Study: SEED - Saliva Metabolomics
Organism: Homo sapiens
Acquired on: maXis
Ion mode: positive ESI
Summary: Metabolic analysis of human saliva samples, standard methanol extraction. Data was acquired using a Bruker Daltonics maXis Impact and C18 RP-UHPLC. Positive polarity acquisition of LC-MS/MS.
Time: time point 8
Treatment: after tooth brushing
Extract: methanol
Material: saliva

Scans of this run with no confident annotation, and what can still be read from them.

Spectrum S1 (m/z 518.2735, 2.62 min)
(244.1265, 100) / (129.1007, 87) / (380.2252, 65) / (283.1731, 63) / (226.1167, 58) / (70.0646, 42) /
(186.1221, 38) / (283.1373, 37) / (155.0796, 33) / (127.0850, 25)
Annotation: Small ions: 70.0646 C4H8N+. Possible markers: 70.0646 (proline immonium).

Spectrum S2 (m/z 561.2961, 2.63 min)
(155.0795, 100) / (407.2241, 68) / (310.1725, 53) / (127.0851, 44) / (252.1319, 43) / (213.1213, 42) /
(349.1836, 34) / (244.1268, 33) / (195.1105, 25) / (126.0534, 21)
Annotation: Not annotated.

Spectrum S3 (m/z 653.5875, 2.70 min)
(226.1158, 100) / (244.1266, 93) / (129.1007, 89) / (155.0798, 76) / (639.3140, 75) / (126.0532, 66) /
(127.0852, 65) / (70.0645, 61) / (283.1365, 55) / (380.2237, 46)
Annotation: Small ions: 70.0645 C4H8N+. Possible markers: 70.0645 (proline immonium).

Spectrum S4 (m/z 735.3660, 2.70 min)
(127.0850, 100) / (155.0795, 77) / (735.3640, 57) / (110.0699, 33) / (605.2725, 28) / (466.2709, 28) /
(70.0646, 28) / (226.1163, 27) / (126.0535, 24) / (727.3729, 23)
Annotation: Small ions: 70.0646 C4H8N+. Possible markers: 70.0646 (proline immonium).

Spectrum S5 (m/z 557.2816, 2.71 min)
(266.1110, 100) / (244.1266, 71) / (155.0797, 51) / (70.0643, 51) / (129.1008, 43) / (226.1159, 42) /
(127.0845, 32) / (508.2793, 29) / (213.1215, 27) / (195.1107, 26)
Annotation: Small ions: 70.0643 C4H8N+. Possible markers: 70.0643 (proline immonium).

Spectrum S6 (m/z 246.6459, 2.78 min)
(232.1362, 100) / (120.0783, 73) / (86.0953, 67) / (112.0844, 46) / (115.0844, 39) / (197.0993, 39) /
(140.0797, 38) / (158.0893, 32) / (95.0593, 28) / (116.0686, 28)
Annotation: No confident match or formula.

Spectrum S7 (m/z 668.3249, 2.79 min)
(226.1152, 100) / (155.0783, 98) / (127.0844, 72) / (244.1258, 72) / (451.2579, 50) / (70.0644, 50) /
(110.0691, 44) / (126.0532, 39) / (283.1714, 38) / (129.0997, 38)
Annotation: Small ions: 70.0644 C4H8N+. Possible markers: 70.0644 (proline immonium).

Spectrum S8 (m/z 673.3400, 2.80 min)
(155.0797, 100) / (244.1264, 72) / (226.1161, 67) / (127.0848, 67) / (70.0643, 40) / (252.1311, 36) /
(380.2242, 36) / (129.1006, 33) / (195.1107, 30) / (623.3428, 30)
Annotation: Small ions: 70.0643 C4H8N+. Possible markers: 70.0643 (proline immonium).
